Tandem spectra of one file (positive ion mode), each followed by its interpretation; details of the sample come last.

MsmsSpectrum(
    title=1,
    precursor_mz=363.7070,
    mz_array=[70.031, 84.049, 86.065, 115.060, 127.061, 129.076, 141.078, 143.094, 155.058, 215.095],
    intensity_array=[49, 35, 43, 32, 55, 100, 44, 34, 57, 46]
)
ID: Unassigned. tR 144 s.

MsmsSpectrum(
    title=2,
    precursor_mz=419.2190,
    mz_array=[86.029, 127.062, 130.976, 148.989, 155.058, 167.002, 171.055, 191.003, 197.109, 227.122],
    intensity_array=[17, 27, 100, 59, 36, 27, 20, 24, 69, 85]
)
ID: Unassigned. tR 113 s.

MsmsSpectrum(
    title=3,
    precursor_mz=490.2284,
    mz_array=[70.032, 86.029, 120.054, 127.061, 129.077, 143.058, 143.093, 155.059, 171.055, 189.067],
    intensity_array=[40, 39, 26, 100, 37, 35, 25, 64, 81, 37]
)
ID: Not annotated. tR 149 s.

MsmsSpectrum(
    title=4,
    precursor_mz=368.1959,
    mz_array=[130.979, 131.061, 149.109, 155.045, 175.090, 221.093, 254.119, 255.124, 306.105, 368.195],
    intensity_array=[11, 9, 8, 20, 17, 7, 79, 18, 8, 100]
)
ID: Low-mass fragments fit 155.045 C6H7N2O3+. tR 255 s.

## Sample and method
Sample origin: Bacillus sp.
Acquired on: impact HD
Sample: setting: human skin isolate; extract: SPE HLB, 100% MeOH elution; medium: TSB; material: culture extract of skin isolate
Dataset: Human Skin Microbiome Isolates
